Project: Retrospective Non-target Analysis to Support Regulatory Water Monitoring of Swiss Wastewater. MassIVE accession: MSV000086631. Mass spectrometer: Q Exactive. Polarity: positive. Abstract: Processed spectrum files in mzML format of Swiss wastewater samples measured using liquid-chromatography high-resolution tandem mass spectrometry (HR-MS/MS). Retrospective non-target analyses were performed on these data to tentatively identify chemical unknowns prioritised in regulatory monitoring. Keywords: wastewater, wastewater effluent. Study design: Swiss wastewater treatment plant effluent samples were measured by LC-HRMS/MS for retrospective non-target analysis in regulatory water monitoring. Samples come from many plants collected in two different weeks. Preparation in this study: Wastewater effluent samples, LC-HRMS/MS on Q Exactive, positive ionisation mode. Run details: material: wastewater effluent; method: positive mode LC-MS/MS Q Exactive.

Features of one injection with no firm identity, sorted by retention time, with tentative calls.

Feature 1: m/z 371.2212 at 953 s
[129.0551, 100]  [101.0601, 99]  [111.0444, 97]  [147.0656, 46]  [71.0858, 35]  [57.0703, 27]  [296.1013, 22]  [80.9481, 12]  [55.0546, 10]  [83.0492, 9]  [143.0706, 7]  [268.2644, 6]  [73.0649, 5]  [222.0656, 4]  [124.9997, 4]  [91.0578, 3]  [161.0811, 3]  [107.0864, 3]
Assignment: Low-mass fragments fit 147.0656 C6H11O4+, 143.0706 C7H11O3+, 129.0551 C6H9O3+, 111.0444 C6H7O2+, 101.0601 C5H9O2+, 83.0492 C5H7O+, 71.0858 C5H11+, 57.0703 C4H9+, 55.0546 C4H7+.

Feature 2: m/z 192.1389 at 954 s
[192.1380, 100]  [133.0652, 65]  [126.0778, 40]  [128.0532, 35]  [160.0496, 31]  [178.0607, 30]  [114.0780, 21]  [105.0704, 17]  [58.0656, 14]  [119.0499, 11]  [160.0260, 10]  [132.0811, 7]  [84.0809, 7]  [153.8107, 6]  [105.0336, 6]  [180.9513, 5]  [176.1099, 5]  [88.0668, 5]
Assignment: Ion formula C12H18NO+; adduct and structure open.

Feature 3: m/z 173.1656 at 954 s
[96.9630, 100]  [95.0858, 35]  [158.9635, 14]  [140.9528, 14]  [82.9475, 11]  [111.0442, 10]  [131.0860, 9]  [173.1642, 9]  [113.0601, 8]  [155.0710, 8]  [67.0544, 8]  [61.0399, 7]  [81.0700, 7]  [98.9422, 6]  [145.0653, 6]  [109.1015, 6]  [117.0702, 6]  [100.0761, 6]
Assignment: Likely formula C9H20N2O ([M+H]+, ion C9H21N2O+).

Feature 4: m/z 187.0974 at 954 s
[109.1015, 100] [C8H13+ (CH2O4 lost)]  [67.0545, 67] [C5H7+]  [88.0219, 40]  [95.0858, 21] [C7H11+ (C2H4O4 lost)]  [113.0238, 19] [C5H5O3+ (C4H10O lost)]  [81.0701, 16] [C6H9+]  [83.0857, 16] [C6H11+]  [127.0394, 13] [C6H7O3+ (C3H8O lost)]  [155.1073, 10]  [173.1176, 9]  [85.0650, 7] [C5H9O+]  [71.0494, 6] [C4H7O+]  [137.0964, 6]  [55.0546, 6] [C4H7+]  [155.0707, 5] [C8H11O3+ (CH4O lost)]  [119.0861, 5]  [109.0652, 5] [C7H9O+ (C2H6O3 lost)]  [99.0444, 5] [C5H7O2+ (C4H8O2 lost)]
Assignment: Likely formula C9H14O4 ([M+H]+, ion C9H15O4+).

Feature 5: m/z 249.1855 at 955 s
[249.1848, 100] [C16H25O2+ precursor]  [96.0685, 84]  [83.0607, 82]  [207.1750, 68] [C14H23O+ (C2H2O lost)]  [123.0920, 24]  [231.1751, 22] [C16H23O+ (H2O lost)]  [189.1646, 20] [C14H21+ (C2H4O2 lost)]  [121.0652, 19] [C8H9O+]  [149.0601, 18] [C9H9O2+]  [161.0962, 18] [C11H13O+ (C5H12O lost)]  [133.1018, 15] [C10H13+]  [119.0859, 14] [C9H11+]  [59.0495, 11] [C3H7O+]  [147.1171, 11] [C11H15+]  [140.0950, 10]  [69.0702, 10] [C5H9+]  [99.0442, 10] [C5H7O2+]  [95.0857, 10] [C7H11+]
Assignment: Ion formula C16H25O2+; adduct and structure open. A better scan would help confirm this.

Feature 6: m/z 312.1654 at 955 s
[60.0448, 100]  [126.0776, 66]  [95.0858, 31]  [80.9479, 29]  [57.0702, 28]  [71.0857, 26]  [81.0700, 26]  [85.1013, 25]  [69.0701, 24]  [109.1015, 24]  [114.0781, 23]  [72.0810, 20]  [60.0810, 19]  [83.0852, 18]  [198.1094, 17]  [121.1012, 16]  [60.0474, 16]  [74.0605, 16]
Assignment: Low-mass fragments fit 109.1015 C8H13+, 95.0858 C7H11+, 85.1013 C6H13+, 81.0700 C6H9+, 74.0605 C3H8NO+, 72.0810 C4H10N+, 71.0857 C5H11+, 69.0701 C5H9+, 60.0810 C3H10N+, 60.0448 C2H6NO+, 57.0702 C4H9+.

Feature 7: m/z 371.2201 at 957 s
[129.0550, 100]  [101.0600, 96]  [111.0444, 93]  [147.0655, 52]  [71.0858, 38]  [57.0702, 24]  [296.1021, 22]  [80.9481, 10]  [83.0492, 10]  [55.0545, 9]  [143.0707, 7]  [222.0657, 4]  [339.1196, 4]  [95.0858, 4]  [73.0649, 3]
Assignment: Ranked ion formulas (unconfirmed): C16H36O7P+ (score 0.55, explains 84%). Top candidate: [M+H]+ of C16H35O7P. Assuming C16H36O7P+: fragments: 147.0655 C6H11O4+, 143.0707 C7H11O3+, 129.0550 C6H9O3+, 111.0444 C6H7O2+, 101.0600 C5H9O2+, 83.0492 C5H7O+, 71.0858 C5H11+, 57.0702 C4H9+, 55.0545 C4H7+.

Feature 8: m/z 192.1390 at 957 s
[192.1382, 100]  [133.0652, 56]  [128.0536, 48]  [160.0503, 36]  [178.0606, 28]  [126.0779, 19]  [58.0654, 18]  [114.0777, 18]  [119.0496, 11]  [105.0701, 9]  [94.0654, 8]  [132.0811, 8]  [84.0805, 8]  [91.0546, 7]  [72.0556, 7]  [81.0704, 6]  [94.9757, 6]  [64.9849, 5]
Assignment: Ion formula C12H18NO+; adduct and structure open.

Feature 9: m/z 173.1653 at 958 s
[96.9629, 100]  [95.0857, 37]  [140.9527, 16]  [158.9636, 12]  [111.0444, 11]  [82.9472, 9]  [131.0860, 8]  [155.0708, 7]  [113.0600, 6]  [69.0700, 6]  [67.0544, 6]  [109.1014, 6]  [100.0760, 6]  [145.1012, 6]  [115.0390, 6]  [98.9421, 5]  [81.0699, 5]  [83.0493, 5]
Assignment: Likely formula C9H20N2O ([M+H]+, ion C9H21N2O+).

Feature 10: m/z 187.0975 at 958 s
[109.1015, 100] [C8H13+ (CH2O4 lost)]  [67.0545, 55] [C5H7+]  [88.0218, 33]  [113.0236, 18] [C5H5O3+ (C4H10O lost)]  [95.0859, 16] [C7H11+ (C2H4O4 lost)]  [81.0702, 14] [C6H9+]  [83.0858, 14] [C6H11+]  [127.0392, 10] [C6H7O3+ (C3H8O lost)]  [155.1066, 9]  [91.0544, 8] [C7H7+ (C2H8O4 lost)]  [155.0705, 7] [C8H11O3+ (CH4O lost)]  [173.1183, 6]  [72.0558, 6]  [137.0966, 6]  [109.0652, 6] [C7H9O+ (C2H6O3 lost)]  [145.1017, 6]  [137.0605, 6] [C8H9O2+ (CH6O2 lost)]  [127.0755, 5] [C7H11O2+ (C2H4O2 lost)]
Assignment: Likely formula C9H14O4 ([M+H]+, ion C9H15O4+).

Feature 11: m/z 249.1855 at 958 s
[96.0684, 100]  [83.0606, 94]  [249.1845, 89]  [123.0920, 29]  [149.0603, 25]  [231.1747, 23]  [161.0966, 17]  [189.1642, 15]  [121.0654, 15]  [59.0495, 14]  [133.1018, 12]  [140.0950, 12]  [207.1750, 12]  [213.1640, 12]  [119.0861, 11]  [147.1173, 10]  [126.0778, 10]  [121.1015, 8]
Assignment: Ion formula C16H25O2+; adduct and structure open. A better scan would help confirm this.

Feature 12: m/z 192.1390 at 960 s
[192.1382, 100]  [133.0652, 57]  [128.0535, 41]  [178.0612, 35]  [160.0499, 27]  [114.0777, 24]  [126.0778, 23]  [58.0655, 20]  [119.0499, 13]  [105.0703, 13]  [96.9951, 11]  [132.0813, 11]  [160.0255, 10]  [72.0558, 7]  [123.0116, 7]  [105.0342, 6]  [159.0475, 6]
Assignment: Ion formula C12H18NO+; adduct and structure open.

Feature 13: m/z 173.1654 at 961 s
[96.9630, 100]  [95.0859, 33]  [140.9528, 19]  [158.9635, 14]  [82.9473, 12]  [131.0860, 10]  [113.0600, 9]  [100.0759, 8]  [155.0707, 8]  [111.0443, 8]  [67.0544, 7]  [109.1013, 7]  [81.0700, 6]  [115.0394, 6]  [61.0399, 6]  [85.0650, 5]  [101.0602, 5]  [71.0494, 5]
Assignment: Likely formula C9H20N2O ([M+H]+, ion C9H21N2O+).

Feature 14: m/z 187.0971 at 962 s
[109.1016, 100] [C8H13+ (CH2O4 lost)]  [67.0546, 60] [C5H7+]  [88.0219, 44]  [95.0859, 19] [C7H11+ (C2H4O4 lost)]  [113.0238, 17] [C5H5O3+ (C4H10O lost)]  [81.0702, 17] [C6H9+]  [83.0857, 17] [C6H11+]  [127.0392, 11] [C6H7O3+ (C3H8O lost)]  [173.1178, 9]  [119.0859, 8]  [71.0492, 8] [C4H7O+]  [155.1066, 7]  [145.1013, 7]  [137.0968, 7]  [109.0649, 6] [C7H9O+ (C2H6O3 lost)]  [131.0858, 5]  [91.0542, 5] [C7H7+ (C2H8O4 lost)]  [85.0651, 5] [C5H9O+]
Assignment: Likely formula C9H14O4 ([M+H]+, ion C9H15O4+).

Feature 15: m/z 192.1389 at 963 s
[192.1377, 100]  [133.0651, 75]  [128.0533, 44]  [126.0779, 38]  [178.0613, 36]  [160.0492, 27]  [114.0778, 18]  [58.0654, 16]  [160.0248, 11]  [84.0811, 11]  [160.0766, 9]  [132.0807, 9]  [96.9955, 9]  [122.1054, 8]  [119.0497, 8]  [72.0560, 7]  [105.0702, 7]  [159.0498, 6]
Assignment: Ion formula C12H18NO+; adduct and structure open. A better scan would help confirm this.

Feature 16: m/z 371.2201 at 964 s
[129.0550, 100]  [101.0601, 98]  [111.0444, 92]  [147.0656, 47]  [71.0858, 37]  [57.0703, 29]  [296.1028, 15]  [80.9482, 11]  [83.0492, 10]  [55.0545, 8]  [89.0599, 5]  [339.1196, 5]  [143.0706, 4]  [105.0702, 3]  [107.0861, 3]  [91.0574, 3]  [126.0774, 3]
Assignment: Ranked ion formulas (unconfirmed): C16H36O7P+ (score 0.57, explains 83%); C21H32NaO4+ (score 0.10, explains 83%). Top candidate: [M+H]+ of C16H35O7P. Assuming C16H36O7P+: fragments: 147.0656 C6H11O4+, 143.0706 C7H11O3+, 129.0550 C6H9O3+, 111.0444 C6H7O2+, 101.0601 C5H9O2+, 89.0599 C4H9O2+, 83.0492 C5H7O+, 71.0858 C5H11+, 57.0703 C4H9+, 55.0545 C4H7+.

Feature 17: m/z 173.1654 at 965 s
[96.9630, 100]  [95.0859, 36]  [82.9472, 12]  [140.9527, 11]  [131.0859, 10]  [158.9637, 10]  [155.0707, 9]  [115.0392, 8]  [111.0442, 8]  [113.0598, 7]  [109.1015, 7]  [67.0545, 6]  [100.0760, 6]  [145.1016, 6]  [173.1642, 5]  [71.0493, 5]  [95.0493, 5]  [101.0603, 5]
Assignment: Likely formula C9H20N2O ([M+H]+, ion C9H21N2O+).

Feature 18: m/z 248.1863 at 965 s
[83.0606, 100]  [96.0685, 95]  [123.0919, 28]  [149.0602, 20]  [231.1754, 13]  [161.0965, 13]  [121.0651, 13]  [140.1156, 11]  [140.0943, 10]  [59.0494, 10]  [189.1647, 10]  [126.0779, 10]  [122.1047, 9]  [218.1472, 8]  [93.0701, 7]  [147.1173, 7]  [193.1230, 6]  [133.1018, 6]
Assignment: Low-mass fragments fit 123.0919 C7H11N2+, 83.0606 C4H7N2+, 59.0494 C3H7O+.

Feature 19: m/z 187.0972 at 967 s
[109.1016, 100] [C8H13+ (CH2O4 lost)]  [67.0545, 66] [C5H7+]  [88.0218, 35]  [113.0237, 18] [C5H5O3+ (C4H10O lost)]  [95.0858, 16] [C7H11+ (C2H4O4 lost)]  [81.0701, 16] [C6H9+]  [83.0858, 15] [C6H11+]  [155.1076, 9]  [127.0399, 9] [C6H7O3+ (C3H8O lost)]  [71.0493, 9] [C4H7O+]  [119.0862, 8]  [85.0651, 6] [C5H9O+]  [109.0652, 6] [C7H9O+ (C2H6O3 lost)]  [91.0546, 6] [C7H7+ (C2H8O4 lost)]  [173.1179, 6]  [99.0444, 6] [C5H7O2+ (C4H8O2 lost)]  [137.0971, 6]  [155.0711, 5] [C8H11O3+ (CH4O lost)]
Assignment: Likely formula C9H14O4 ([M+H]+, ion C9H15O4+).

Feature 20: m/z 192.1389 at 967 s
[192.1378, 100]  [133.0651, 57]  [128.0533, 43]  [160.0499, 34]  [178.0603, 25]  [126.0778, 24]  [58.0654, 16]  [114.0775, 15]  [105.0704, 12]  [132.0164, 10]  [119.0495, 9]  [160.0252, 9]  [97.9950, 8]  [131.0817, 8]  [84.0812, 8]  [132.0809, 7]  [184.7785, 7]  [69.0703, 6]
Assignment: Ion formula C12H18NO+; adduct and structure open.

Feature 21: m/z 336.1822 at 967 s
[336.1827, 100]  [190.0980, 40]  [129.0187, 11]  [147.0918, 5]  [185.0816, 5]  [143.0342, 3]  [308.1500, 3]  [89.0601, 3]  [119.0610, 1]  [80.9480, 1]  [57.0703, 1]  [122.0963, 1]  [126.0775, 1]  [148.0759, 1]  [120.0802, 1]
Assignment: Low-mass fragments fit 147.0918 C9H11N2+, 143.0342 C6H7O4+, 129.0187 C5H5O4+, 89.0601 C4H9O2+.

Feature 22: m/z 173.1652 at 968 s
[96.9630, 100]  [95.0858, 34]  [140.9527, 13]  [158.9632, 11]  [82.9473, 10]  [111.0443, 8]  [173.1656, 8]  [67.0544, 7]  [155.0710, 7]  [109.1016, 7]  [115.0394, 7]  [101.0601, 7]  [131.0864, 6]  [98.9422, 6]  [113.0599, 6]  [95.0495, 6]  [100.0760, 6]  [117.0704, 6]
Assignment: Likely formula C9H20N2O ([M+H]+, ion C9H21N2O+).

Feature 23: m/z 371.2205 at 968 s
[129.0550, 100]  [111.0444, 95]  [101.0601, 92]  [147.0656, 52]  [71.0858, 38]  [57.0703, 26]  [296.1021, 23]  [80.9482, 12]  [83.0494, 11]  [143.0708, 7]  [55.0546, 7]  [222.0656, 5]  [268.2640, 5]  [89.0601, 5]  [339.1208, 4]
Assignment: Ranked ion formulas (unconfirmed): C16H36O7P+ (score 0.55, explains 80%); C21H32NaO4+ (score 0.11, explains 80%). Top candidate: [M+H]+ of C16H35O7P. Assuming C16H36O7P+: fragment formulas: 147.0656 C6H11O4+, 143.0708 C7H11O3+, 129.0550 C6H9O3+, 111.0444 C6H7O2+, 101.0601 C5H9O2+, 89.0601 C4H9O2+, 83.0494 C5H7O+, 71.0858 C5H11+, 57.0703 C4H9+, 55.0546 C4H7+.

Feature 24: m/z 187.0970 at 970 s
[109.1016, 100] [C8H13+ (CH2O4 lost)]  [67.0546, 67] [C5H7+]  [88.0219, 37]  [95.0859, 21] [C7H11+ (C2H4O4 lost)]  [81.0702, 20] [C6H9+]  [113.0236, 17] [C5H5O3+ (C4H10O lost)]  [83.0858, 15] [C6H11+]  [127.0394, 13] [C6H7O3+ (C3H8O lost)]  [119.0860, 12]  [155.1070, 9]  [173.1175, 9]  [85.0649, 9] [C5H9O+]  [137.0968, 7]  [72.0559, 7]  [145.1020, 7]  [155.0708, 6] [C8H11O3+ (CH4O lost)]  [71.0493, 6] [C4H7O+]  [80.9479, 6]
Assignment: Likely formula C9H14O4 ([M+H]+, ion C9H15O4+).

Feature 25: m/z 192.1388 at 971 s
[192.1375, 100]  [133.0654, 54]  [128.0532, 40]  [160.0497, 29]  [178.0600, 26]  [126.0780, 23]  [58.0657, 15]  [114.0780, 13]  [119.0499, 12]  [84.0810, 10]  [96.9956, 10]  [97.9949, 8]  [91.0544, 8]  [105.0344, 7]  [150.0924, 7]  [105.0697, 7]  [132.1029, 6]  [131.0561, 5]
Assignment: Ion formula C12H18NO+; adduct and structure open.
